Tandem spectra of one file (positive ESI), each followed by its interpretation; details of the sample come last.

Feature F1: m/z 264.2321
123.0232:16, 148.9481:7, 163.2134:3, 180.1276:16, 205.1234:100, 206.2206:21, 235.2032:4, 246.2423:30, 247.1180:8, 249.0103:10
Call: Tentative composition C17H30NO+. This scan alone may not settle the call. Some main peaks are unassigned, so the spectrum may be mixed. RT 92.0 min. Energy setting: 35.

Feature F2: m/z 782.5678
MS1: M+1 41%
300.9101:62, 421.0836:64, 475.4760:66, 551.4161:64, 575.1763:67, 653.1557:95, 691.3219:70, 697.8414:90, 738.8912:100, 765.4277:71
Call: Tentative composition C44H81NO8P+. This scan alone may not settle the call. Some main peaks are unassigned, so the spectrum may be mixed. RT 92.9 min. Energy setting: 35.

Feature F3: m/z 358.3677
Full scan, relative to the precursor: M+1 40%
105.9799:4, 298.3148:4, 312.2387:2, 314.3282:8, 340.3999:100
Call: Tentative composition C22H48NO2+. Some main peaks are unassigned, so the spectrum may be mixed. RT 93.1 min. Energy setting: 35.

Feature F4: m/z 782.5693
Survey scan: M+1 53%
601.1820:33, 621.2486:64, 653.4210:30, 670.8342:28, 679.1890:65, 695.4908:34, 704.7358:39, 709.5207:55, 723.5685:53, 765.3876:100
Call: Tentative composition C44H81NO8P+. Some main peaks are unassigned, so the spectrum may be mixed. RT 93.6 min. Energy setting: 35.

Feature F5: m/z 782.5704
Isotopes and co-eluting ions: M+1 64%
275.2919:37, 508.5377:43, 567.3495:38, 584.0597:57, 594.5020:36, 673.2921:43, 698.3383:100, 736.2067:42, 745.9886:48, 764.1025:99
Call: Tentative composition C44H81NO8P+. This scan alone may not settle the call. Some main peaks are unassigned, so the spectrum may be mixed. RT 94.4 min. Energy setting: 35.

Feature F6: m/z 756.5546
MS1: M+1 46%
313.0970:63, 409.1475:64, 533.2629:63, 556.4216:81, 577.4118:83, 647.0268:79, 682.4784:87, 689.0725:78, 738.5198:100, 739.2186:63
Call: Tentative composition C42H79NO8P+. This scan alone may not settle the call. Some main peaks are unassigned, so the spectrum may be mixed. RT 96.2 min. Energy setting: 35.

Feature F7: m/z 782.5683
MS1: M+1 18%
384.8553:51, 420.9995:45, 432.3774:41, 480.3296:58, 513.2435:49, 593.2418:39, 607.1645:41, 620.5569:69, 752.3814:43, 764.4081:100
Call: Tentative composition C44H81NO8P+. This scan alone may not settle the call. Some main peaks are unassigned, so the spectrum may be mixed. RT 96.5 min. Energy setting: 35.

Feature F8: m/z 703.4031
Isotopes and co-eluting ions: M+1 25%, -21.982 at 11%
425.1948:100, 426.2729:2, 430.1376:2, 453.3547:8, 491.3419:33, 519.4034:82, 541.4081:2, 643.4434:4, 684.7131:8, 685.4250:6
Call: Formula candidates: C33H60N4O10P+, score 0.23. RT 96.8 min. Energy setting: 35.

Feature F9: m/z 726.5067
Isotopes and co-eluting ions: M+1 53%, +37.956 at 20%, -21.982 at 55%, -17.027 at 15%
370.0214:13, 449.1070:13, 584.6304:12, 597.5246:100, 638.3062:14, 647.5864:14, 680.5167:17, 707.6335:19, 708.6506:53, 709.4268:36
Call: Tentative composition C40H73NO8P+. Some main peaks are unassigned, so the spectrum may be mixed. RT 97.3 min. Energy setting: 35.

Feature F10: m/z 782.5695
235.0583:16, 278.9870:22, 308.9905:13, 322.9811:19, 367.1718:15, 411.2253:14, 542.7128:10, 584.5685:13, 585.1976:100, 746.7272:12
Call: Tentative composition C44H81NO8P+. Some main peaks are unassigned, so the spectrum may be mixed. The spectrum may be mixed. RT 97.3 min. Energy setting: 35.

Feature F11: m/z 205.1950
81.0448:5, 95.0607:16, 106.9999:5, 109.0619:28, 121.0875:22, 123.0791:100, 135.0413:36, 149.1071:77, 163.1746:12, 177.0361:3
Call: Not annotated. RT 97.9 min. Energy setting: 35.

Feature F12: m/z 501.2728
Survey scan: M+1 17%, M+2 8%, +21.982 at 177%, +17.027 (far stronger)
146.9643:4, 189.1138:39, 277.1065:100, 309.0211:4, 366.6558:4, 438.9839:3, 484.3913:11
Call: Formula candidates: C23H41N4O6S+, score 0.27. RT 99.7 min. Energy setting: 35.

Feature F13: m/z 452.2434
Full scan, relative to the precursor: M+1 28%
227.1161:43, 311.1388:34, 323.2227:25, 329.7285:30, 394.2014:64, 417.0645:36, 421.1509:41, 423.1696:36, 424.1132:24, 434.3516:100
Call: Unknown. RT 101.2 min. Energy setting: 35.

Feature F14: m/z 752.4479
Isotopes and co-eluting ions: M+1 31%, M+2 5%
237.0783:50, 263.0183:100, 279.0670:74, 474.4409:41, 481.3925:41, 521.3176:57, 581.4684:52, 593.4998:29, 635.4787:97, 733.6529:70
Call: Not annotated. RT 101.9 min. Energy setting: 35.

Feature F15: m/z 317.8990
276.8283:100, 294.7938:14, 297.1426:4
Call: Likely inorganic or metal-containing ion. (p = 0.65). RT 105.2 min. Energy setting: 35.

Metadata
Listed for the study as a whole: Petroselinum crispum, blank sample
MS platform: LTQ-FT (Thermo Fisher Scientific)
Run details: cultivar: Paramount; treatment: greenhouse grown, 15N labeled; tissue: shoot; organism: Petroselinum crispum
Title: LC-MS analysis of parsley
